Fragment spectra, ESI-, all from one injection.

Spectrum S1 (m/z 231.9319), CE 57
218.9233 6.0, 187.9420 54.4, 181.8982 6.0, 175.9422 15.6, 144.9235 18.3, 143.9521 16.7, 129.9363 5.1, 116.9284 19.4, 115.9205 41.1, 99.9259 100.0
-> Likely inorganic or metal-containing ion. Estimated probability 0.80. Elutes at 627 s.

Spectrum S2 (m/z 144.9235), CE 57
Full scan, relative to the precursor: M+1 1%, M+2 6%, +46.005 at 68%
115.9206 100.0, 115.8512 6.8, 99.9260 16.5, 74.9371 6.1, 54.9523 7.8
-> Likely inorganic or metal-containing ion. A better scan would help confirm this. Estimated probability 0.78. Elutes at 628 s.

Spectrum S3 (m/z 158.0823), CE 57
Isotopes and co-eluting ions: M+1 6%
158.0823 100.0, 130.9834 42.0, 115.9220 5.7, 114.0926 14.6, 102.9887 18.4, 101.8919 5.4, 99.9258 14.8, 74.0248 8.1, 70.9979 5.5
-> Ion C7H12NO3-, likely [M-H]- of C7H13NO3; structure open. Elutes at 628 s.

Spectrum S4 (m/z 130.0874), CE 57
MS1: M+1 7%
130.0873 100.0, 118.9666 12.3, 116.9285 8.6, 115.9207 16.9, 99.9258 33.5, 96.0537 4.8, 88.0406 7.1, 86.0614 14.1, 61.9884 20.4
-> Best ion formula, uncertain: C6H12NO2-. Elutes at 629 s.

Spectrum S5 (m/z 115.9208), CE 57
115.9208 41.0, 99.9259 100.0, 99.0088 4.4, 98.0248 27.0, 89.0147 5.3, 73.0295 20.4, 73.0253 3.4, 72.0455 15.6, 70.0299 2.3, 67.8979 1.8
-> No formula scored well. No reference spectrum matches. Elutes at 627 s.

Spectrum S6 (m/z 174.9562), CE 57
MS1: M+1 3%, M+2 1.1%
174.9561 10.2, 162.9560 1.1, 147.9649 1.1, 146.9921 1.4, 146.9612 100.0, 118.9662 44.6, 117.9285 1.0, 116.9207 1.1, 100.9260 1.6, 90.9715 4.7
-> Reads as calcium adduct ion (CaC3H3O6-). Estimated probability 0.89. Elutes at 627 s.

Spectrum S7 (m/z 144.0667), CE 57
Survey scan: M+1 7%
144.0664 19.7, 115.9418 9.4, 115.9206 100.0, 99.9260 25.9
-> Best ion formula, uncertain: C6H10NO3-. A better scan would help confirm this. Much of the strong signal is not assigned to this ion. Elutes at 628 s.

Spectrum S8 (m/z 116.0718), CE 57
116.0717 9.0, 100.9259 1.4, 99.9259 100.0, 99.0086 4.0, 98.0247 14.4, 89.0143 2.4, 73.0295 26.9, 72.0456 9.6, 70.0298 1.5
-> Ion C5H10NO2-, likely [M-H]- of C5H11NO2; structure open. Much of the strong signal is not assigned to this ion. The spectrum may be mixed. Elutes at 626 s.

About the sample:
Study organism: Eggerthella lenta
Mass spectrometer: Thermo Q Exactive HF hybrid Orbitrap
Sample: strain: 2243; sample: HR_2243_TP3i_3; arg group: HR; time point: TP3; time: 44
Title: Time course 3: Growth of Eggerthella lenta in defined media with some samples receiving 13C6 stable isotope labeled arginine (intracellular samples)
